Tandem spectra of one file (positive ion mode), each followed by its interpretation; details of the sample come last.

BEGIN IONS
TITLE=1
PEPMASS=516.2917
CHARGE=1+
129.1024 3
166.0866 3
171.0652 5 C8H11O4+
184.0968 3
189.0759 40 C8H13O5+
210.0763 13 C10H12NO4+
211.1078 3
212.0919 30 C10H14NO4+
229.1548 2
239.1028 5 C11H15N2O4+
240.1231 11 C12H18NO4+
258.1337 6 C12H20NO5+
265.1551 8 C14H21N2O3+
268.1182 23 C13H18NO5+
284.1133 4
286.1288 100 C13H20NO6+
287.1319 10
293.1131 7
293.1499 4
311.1604 18 C15H23N2O5+
321.1085 6
323.1603 5 C16H23N2O5+
324.1642 4
339.1915 19 C17H27N2O5+
340.1950 3
367.1866 43 C18H27N2O6+
368.1902 6
385.1064 3
385.1970 6 C18H29N2O7+
401.2874 7
402.2910 3
408.2138 2
424.2446 14 C21H34N3O6+ (loss of C3H8O3)
425.2475 3
498.2816 15 C24H40N3O8+ (loss of H2O)
499.2851 3
END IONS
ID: Likely formula C24H41N3O9 ([M+H]+, ion C24H42N3O9+). This scan alone may not settle the call. Confidence 0.83. tR 207 s.

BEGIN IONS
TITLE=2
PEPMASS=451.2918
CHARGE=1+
110.0712 1
115.0391 1
116.0706 4 C5H10NO2+
120.0808 4
129.1024 2
138.0915 1
166.0863 3
167.1544 100 C10H19N2+
168.1577 6
171.0654 3
184.0972 1
189.0759 8 C8H13O5+
195.1493 74 C11H19N2O+
196.1529 6
210.0762 5 C10H12NO4+
212.0922 3
223.1443 81 C12H19N2O2+
224.1477 7
229.1550 1
240.1227 3
241.1549 32 C12H21N2O3+
242.1584 2
268.1177 1
286.1294 4
309.1445 5 C15H21N2O5+
320.1972 1
354.2396 3
359.1380 1
359.1605 22
360.1646 4
433.1974 5
451.2921 2 C23H39N4O5+ precursor
END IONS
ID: Tentative composition C23H39N4O5+. Confidence 0.73. tR 208 s.

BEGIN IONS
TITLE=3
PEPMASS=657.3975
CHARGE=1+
126.0550 2
166.0864 2
169.1336 3
171.1492 2
195.1129 3
197.1285 5 C10H17N2O2+
199.1441 8 C10H19N2O2+
263.1392 29 C14H19N2O3+
264.1427 2
296.1970 2
298.2128 1
324.1921 1
360.1920 100 C19H26N3O4+
361.1953 13
395.2654 1
459.2605 3
END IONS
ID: [M+H]+ of C34H52N6O7; probably CC(C)C(N)C(=O)NC(C(=O)NC(C(=O)N1CCCC1C(=O)N1CCCC1C(=O)NC(Cc1ccccc1)C(=O)O)C(C)C)C(C)C or a near isomer. Class: Polypeptides. Confidence 0.72. tR 211 s.
Ranked candidates for C34H52N6O7 [M+H]+: CC(C)C(N)C(=O)NC(C(=O)NC(C(=O)N1CCCC1C(=O)N1CCCC1C(=O)NC(Cc1ccccc1)C(=O)O)C(C)C)C(C)C, p=0.72 | something else, p=0.28

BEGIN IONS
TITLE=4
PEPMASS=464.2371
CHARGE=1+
120.0809 1
150.0528 2
154.0839 3
212.0918 2
237.1211 10 C10H18N2NaO3+
251.1371 2
303.1709 2
350.2053 100 C16H29N3NaO4+
351.1528 6 C15H24N2NaO6+
351.2086 12
364.2211 2
464.2370 28 C21H35N3NaO7+ precursor
END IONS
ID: Likely formula C21H35N3O7 ([M+Na]+, ion C21H35N3NaO7+). This scan alone may not settle the call. Confidence 0.88. tR 216 s.

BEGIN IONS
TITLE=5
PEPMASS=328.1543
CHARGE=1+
123.0804 1
141.0699 1
168.0807 1
169.1336 2
183.1494 1
186.0914 13 C12H12NO+
187.0950 2
197.1287 1
214.0864 66 C13H12NO2+
215.0900 5
264.8727 1
282.0768 1
310.0713 1
328.1545 100 C19H22NO4+ precursor
END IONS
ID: Likely formula C19H21NO4 ([M+H]+, ion C19H22NO4+). Confidence 0.74. tR 219 s.

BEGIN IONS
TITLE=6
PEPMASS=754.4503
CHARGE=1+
120.0808 2
126.0550 2
166.0862 2
169.1337 6 C9H17N2O+
195.1129 3
197.1285 15 C10H17N2O2+
213.1231 1
263.1391 24 C14H19N2O3+
264.1433 2
294.1818 2
296.1971 32 C15H26N3O3+
297.2009 3
360.1920 100
361.1955 12
367.2706 8
393.2494 4
395.2658 7
431.2137 1
459.2601 3
464.3223 1
492.3178 3
END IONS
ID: Likely formula C39H59N7O8 ([M+H]+, ion C39H60N7O8+). Class: Polypeptides. Confidence 0.88. tR 224 s.
Ranked candidates for C39H59N7O8 [M+H]+: CC(C)C(N)C(=O)N1CCCC1C(=O)NC(C(=O)NC(C(=O)N1CCCC1C(=O)N1CCCC1C(=O)NC(Cc1ccccc1)C(=O)O)C(C)C)C(C)C (in silico), p=0.12 | something else, p=0.88

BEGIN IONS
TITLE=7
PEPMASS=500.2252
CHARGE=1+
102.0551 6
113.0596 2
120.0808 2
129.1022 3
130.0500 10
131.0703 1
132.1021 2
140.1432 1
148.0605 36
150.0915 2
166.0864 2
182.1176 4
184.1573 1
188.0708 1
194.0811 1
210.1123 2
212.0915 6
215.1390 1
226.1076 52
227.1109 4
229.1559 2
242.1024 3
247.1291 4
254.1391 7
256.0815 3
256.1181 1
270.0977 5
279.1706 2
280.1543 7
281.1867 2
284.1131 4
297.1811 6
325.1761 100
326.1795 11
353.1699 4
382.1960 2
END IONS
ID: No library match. No confident formula. By mass alone: 148.0605 C5H10NO4+, 130.0500 C5H8NO3+, 102.0551 C4H8NO2+. tR 227 s.

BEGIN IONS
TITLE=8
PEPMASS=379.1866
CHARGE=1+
101.0597 2
103.0542 1
114.0550 5 C5H8NO2+
115.0753 1
116.0706 3
118.0863 1
120.0808 16
121.0842 2
123.0806 1
130.0652 1
131.0491 3
144.0656 1
149.0598 1
166.0863 4 C9H12NO2+
168.1020 72 C9H14NO2+
169.1054 3
186.1126 5 C9H16NO3+
196.0963 1
198.0916 1
214.1074 67 C10H16NO4+
215.1106 4
216.1021 100 C13H14NO2+
217.1054 8
234.1124 6 C13H16NO3+
244.0970 32 C14H14NO3+
244.1179 2
245.1003 3
262.1075 74 C14H16NO4+
263.1111 5
270.1129 2
286.1076 1
314.1018 1
333.1442 1
361.1400 1
END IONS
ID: Likely formula C19H26N2O6 ([M+H]+, ion C19H27N2O6+). Class: Carboxylic acids and derivatives. Confidence 0.87. tR 229 s.

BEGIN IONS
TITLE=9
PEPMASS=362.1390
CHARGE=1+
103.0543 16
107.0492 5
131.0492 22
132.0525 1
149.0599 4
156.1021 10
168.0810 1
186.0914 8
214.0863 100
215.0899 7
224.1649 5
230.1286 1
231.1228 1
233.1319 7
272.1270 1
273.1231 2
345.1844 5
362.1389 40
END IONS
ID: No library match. Formula candidates: C14H24N3O6S+ 0.08. By mass alone: 156.1021 C8H14NO2+, 107.0492 C7H7O+, 103.0543 C8H7+. tR 237 s.

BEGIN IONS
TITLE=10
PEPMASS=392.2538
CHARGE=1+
111.0805 1
120.0808 76
121.0842 3
123.0803 1
132.1020 4 C6H14NO2+
144.0657 5 C6H10NO3+
149.0235 6 C8H5O3+
166.0864 1
199.1810 1
212.1283 2
233.1650 100 C14H21N2O+
234.1685 10
244.1210 4
245.1861 11 C12H25N2O3+
261.1599 14 C15H21N2O2+
262.1628 1
END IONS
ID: Tentatively Phe-Leu-Leu, CC(C)CC(NC(=O)C(CC(C)C)NC(=O)C(N)Cc1ccccc1)C(=O)O or a related isomer (C21H33N3O4, [M+H]+). Class: Polypeptides. Confidence 0.53. tR 241 s.
Ranked candidates for C21H33N3O4 [M+H]+: Phe-Leu-Leu, CC(C)CC(NC(=O)C(CC(C)C)NC(=O)C(N)Cc1ccccc1)C(=O)O, p=0.34 | Phe-Leu-Ile, CCC(C)C(NC(=O)C(CC(C)C)NC(=O)C(N)Cc1ccccc1)C(=O)O, p=0.14 | Phe-Ile-Leu, CCC(C)C(NC(=O)C(N)Cc1ccccc1)C(=O)NC(CC(C)C)C(=O)O, p=0.08 | Phe-Ile-Ile, CCC(C)C(NC(=O)C(NC(=O)C(N)Cc1ccccc1)C(C)CC)C(=O)O, p=0.05 | something else, p=0.39

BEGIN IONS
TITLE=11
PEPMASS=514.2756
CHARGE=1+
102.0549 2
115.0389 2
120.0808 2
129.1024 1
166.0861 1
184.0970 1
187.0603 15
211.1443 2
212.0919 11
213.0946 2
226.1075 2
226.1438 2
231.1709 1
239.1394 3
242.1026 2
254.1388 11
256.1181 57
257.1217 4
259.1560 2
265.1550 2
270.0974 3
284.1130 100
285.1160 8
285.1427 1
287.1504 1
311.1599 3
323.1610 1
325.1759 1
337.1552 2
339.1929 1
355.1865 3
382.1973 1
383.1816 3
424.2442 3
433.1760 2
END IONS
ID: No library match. Formula candidates: C24H40N3O9+ 0.15. tR 243 s.

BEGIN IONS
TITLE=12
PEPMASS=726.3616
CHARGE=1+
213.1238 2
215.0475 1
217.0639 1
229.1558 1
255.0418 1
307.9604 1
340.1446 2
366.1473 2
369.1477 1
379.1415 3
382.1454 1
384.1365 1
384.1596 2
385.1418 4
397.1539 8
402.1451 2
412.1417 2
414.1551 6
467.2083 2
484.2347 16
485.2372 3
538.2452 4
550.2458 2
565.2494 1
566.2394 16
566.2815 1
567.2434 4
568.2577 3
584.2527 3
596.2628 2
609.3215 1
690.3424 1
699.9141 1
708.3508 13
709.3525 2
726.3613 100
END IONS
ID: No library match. No confident formula. Losses from the precursor: H2O to 708.3508. tR 246 s.

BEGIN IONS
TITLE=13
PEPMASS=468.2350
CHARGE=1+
102.0676 1
133.0860 2
166.0864 14 C9H12NO2+
167.0897 1
194.0812 4
210.0762 100 C10H12NO4+
211.0797 6
254.1389 2
265.1547 4
279.1707 1
281.1497 1
309.1447 50 C15H21N2O5+
310.1482 5
323.1604 12 C16H23N2O5+
324.1635 1
337.1398 6 C16H21N2O6+
351.1559 1
END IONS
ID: Tentative composition C22H34N3O8+. This scan alone may not settle the call. Confidence 0.62. tR 248 s.

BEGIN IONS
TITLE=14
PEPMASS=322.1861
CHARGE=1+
111.0804 11 C7H11O+
115.0391 4 C5H7O3+
115.0753 4 C6H11O2+
120.0808 15
123.0803 6 C8H11O+
157.0497 100 C7H9O4+
158.0533 5
166.0862 15 C9H12NO2+
192.2305 4
198.0911 7
203.0912 28 C9H15O5+
214.0866 7
220.0969 13 C12H14NO3+
232.0959 7
242.0814 21
258.1491 8
260.0918 39
260.1132 4 C11H18NO6+ (loss of C3H10O)
276.1229 12
277.1548 11
306.0973 25
END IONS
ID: Likely formula C14H24O7 ([M+NH4]+, ion C14H28NO7+). Confidence 0.87. tR 255 s.

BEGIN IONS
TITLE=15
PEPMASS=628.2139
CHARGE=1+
120.0808 2
166.0864 3
196.0754 2
198.0913 5 C13H12NO+
214.0862 4
232.0968 2
242.0812 13 C14H12NO3+
260.0918 30 C14H14NO4+
261.0953 2
262.1072 1
306.0973 100 C15H16NO6+
307.1006 12
END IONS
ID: Tentative composition C30H34N3O12+. Another ion of the same compound would help confirm this. Confidence 0.83. tR 258 s.

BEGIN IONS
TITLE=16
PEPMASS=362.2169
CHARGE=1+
101.0597 4 C5H9O2+
107.0855 4
109.0648 6 C7H9O+
113.0597 4 C6H9O2+
115.0753 4
120.0806 5
123.0805 5 C8H11O+
130.0653 100 C9H8N+
131.0686 9
146.0599 14 C9H8NO+
156.1019 4 C8H14NO2+
157.0860 4 C8H13O3+
169.0862 4
170.0595 4
188.0707 96 C11H10NO2+
189.0740 8
212.0704 8
224.1647 11 C13H22NO2+
228.1021 36
229.0970 3
237.1022 6
242.1173 10
254.0815 5
272.0919 56
273.0953 6
288.1240 5
299.1032 19
301.1181 10
310.0720 3
328.0816 17
329.0851 3
343.1656 48
344.1690 22
344.2062 5 C17H30NO6+ (loss of H2O)
345.1095 13
362.2171 7 C17H32NO7+ precursor
END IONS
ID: Likely formula C17H31NO7 ([M+H]+, ion C17H32NO7+). This scan alone may not settle the call. Confidence 0.84. tR 263 s.

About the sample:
Species: Streptomyces sp. BK215
MS platform: Q Exactive
Study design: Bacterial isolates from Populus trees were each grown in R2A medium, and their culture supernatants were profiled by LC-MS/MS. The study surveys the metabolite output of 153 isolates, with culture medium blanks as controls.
Run details: extract: methanol-water (1:1); medium: R2A; material: culture supernatant; method: C18 reverse phase, positive mode, Q Exactive; strain: Streptomyces sp. BK215
Project: Populus trees 153 microbial isolates
